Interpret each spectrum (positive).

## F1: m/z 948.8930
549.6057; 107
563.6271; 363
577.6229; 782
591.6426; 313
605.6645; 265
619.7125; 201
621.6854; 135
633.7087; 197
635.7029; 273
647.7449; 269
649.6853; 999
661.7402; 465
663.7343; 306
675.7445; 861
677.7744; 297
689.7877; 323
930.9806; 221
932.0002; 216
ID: Likely formula C60H114O6 ([M+NH4]+, ion C60H118NO6+). RT 31.1 min.

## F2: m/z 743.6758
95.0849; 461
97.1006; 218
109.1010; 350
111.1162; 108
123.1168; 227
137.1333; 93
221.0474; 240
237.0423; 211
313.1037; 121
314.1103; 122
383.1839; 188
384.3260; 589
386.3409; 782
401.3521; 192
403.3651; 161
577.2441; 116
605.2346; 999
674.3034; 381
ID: Fragments with one fitting formula: 123.1168 C9H15+, 111.1162 C8H15+, 109.1010 C8H13+, 97.1006 C7H13+, 95.0849 C7H11+. Formula: undetermined. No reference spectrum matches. RT 31.5 min.

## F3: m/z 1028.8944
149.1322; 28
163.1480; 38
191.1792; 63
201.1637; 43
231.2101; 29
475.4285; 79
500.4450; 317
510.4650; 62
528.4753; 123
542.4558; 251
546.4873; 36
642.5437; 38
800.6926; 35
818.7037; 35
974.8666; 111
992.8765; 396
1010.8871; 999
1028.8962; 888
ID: Precursor loses H2O to 1010.8871, 2 H2O to 992.8765, 3 H2O to 974.8666. Formula: undetermined. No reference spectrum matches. RT 31.1 min.

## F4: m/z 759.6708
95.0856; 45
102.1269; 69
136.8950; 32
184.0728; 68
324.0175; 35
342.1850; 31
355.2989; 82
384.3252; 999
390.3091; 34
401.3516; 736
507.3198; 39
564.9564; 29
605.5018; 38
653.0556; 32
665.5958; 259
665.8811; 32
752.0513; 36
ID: Fragments with one fitting formula: 102.1269 C6H16N+. Tentative formulas, best first: C44H92N2O5P+, score 0.12; C46H87N4O4+, score 0.11. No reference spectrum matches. RT 31.1 min.

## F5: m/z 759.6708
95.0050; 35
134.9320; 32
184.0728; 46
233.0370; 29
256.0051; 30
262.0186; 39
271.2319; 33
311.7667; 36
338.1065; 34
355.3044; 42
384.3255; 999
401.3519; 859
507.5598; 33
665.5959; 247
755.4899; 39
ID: Tentative formulas, best first: C44H92N2O5P+, score 0.19. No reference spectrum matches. RT 31.3 min.

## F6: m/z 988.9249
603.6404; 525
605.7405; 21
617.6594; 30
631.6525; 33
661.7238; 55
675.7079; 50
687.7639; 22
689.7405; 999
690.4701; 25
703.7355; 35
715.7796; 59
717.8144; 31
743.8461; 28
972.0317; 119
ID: Ion formula C63H122NO6+; adduct and structure open. This scan alone may not settle the call. Confidence 0.94. RT 31.6 min.
Peak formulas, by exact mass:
- 603.6404: C42H83O+

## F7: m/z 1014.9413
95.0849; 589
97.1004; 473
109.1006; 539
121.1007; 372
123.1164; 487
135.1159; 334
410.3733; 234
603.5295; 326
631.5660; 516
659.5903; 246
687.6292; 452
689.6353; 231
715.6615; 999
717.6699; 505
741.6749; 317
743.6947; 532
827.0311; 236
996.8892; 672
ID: Ion formula C65H124NO6+; adduct and structure open. RT 31.5 min.

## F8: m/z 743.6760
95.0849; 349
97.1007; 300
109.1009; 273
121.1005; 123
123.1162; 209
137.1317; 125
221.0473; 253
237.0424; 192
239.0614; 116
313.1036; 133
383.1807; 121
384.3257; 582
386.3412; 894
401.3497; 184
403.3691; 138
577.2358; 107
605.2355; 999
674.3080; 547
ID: Fragments with one fitting formula: 137.1317 C10H17+, 123.1162 C9H15+, 121.1005 C9H13+, 109.1009 C8H13+, 97.1007 C7H13+, 95.0849 C7H11+. Formula: undetermined. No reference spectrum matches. RT 31.3 min.

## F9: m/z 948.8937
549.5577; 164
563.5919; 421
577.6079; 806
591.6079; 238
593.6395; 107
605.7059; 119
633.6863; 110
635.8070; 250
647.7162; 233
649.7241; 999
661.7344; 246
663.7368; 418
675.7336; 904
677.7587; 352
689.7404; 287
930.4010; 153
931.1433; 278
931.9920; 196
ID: Best ion formula, uncertain: C60H118NO6+. RT 31.2 min.

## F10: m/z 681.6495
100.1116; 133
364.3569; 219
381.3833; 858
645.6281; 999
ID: [M+H]+ of C42H84N2O4; a weak lead is CCCCCCC(O)CCCCCCCCCCC(=O)NCCCCCCNC(=O)CCCCCCCCCCC(O)CCCCCC or something close to it. Confidence 0.59. RT 31.1 min.
Peak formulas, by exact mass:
- 645.6281: C42H81N2O2+
- 381.3833: C24H49N2O+
- 364.3569: C24H46NO+
- 100.1116: C6H14N+
Candidates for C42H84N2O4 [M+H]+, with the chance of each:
- CCCCCCC(O)CCCCCCCCCCC(=O)NCCCCCCNC(=O)CCCCCCCCCCC(O)CCCCCC: 0.59
- not listed: 0.41

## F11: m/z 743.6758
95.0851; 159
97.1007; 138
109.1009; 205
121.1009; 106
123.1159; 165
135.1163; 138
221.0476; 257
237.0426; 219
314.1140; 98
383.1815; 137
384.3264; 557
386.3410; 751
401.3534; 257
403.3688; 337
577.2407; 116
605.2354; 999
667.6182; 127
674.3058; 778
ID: Fragments with one fitting formula: 135.1163 C10H15+, 123.1159 C9H15+, 121.1009 C9H13+, 109.1009 C8H13+, 97.1007 C7H13+, 95.0851 C7H11+. Formula: undetermined. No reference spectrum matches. RT 31.7 min.

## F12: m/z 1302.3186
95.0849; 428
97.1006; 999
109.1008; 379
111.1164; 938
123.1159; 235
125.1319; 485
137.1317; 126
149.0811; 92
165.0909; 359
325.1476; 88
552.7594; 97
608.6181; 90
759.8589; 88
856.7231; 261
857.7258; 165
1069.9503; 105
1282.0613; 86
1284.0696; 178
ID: Fragments with one fitting formula: 137.1317 C10H17+, 125.1319 C9H17+, 123.1159 C9H15+, 111.1164 C8H15+, 109.1008 C8H13+, 97.1006 C7H13+, 95.0849 C7H11+. Formula: undetermined. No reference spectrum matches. RT 31.4 min.

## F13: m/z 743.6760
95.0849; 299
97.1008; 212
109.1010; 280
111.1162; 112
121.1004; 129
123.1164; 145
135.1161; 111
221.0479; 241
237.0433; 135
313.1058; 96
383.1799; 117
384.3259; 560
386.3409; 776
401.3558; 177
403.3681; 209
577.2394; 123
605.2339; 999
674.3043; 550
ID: Best ion formula, uncertain: C49H88N2NaO+. This scan alone may not settle the call. Confidence 0.85. RT 31.1 min.
Peak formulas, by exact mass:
- 403.3681: C26H47N2O+
- 386.3409: C26H44NO+
- 384.3259: C26H42NO+
- 135.1161: C10H15+
- 123.1164: C9H15+
- 121.1004: C9H13+
- 111.1162: C8H15+
- 109.1010: C8H13+
- 97.1008: C7H13+
- 95.0849: C7H11+

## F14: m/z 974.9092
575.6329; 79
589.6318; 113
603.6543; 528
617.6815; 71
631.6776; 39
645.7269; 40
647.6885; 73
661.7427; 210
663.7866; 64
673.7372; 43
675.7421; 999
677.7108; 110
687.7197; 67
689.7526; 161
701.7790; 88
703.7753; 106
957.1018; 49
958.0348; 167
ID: Best ion formula, uncertain: C62H120NO6+. RT 31.1 min.

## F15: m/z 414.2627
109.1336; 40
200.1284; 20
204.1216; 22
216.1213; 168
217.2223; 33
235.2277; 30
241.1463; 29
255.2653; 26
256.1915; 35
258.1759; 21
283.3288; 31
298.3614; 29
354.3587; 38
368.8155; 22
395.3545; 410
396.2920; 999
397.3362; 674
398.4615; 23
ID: Ion formula C25H36NO4+; adduct and structure open. This scan alone may not settle the call. Much of the strong signal is not assigned to this ion. RT 31.1 min.

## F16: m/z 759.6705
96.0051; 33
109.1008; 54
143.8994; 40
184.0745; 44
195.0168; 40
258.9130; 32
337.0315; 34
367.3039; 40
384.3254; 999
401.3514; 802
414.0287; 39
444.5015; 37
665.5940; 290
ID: Fragments with one fitting formula: 109.1008 C8H13+. Tentative formulas, best first: C44H92N2O5P+, score 0.14. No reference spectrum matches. RT 31.6 min.

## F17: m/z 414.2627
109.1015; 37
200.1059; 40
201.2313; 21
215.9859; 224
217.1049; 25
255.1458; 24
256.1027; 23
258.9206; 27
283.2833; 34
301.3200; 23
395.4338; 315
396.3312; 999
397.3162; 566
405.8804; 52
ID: Ion formula C25H36NO4+; adduct and structure open. This scan alone may not settle the call. Much of the strong signal is not assigned to this ion. RT 31.4 min.

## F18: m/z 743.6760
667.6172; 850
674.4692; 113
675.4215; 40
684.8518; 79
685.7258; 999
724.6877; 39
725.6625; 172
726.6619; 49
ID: Ion formula C49H88N2NaO+; adduct and structure open. This scan alone may not settle the call. RT 31.1 min.

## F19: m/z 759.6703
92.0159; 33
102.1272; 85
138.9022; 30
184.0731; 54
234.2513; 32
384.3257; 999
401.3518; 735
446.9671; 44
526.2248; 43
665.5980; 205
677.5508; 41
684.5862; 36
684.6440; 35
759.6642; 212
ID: Fragments with one fitting formula: 102.1272 C6H16N+. Tentative formulas, best first: C44H92N2O5P+, score 0.14; C46H87N4O4+, score 0.08. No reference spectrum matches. RT 31.5 min.

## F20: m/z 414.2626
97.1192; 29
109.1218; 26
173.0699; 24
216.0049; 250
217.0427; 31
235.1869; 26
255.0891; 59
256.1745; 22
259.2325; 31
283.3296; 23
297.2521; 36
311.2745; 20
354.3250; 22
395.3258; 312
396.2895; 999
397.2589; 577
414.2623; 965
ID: Ion formula C25H36NO4+; adduct and structure open. This scan alone may not settle the call. Much of the strong signal is not assigned to this ion. RT 31.3 min.

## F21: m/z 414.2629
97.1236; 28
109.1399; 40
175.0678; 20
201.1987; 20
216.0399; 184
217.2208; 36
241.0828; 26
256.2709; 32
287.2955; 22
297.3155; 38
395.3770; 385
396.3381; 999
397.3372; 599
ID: Ion formula C25H36NO4+; adduct and structure open. This scan alone may not settle the call. Much of the strong signal is not assigned to this ion. RT 31.6 min.

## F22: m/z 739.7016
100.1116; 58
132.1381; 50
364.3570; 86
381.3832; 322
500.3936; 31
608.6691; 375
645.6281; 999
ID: Fragments with one fitting formula: 100.1116 C6H14N+. Tentative formulas, best first: C44H91N4O4+, score 0.16. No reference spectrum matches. RT 31.1 min.

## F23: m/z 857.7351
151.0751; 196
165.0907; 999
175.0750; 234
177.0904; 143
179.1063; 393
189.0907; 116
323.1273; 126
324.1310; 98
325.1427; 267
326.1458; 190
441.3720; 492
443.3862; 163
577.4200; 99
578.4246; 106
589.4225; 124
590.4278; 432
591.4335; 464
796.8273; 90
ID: Formula: undetermined. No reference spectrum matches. RT 31.2 min.

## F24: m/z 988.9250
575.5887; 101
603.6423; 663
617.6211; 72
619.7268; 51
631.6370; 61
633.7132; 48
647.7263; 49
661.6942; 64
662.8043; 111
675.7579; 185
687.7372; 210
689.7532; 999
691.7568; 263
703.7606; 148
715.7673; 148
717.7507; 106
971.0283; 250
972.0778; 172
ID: Likely formula C63H118O6 ([M+NH4]+, ion C63H122NO6+). Likely class: Glycerolipids. Confidence 0.74. RT 31.7 min.
Peak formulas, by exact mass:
- 715.7673: C50H99O+
- 689.7532: C48H97O+
- 687.7372: C48H95O+
- 631.6370: C43H83O2+
- 617.6211: C42H81O2+
- 603.6423: C42H83O+

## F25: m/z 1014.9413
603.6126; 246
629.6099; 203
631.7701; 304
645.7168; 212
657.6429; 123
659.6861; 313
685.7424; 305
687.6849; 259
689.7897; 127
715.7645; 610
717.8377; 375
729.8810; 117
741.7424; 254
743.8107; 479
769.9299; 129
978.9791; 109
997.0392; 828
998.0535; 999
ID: Best ion formula, uncertain: C65H124NO6+. RT 31.5 min.

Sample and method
Source given for the study: soil microbial community
MS platform: LTQ Orbitrap Velos Pro
Study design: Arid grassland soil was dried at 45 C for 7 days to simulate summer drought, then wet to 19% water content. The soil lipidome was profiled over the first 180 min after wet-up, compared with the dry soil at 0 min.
Sample: time: 10 min after wet-up; material: arid grassland soil; treatment: rewetting with water to 19% gravimetric water; method: LC-MS/MS positive mode, reversed-phase lipidomics
Dataset: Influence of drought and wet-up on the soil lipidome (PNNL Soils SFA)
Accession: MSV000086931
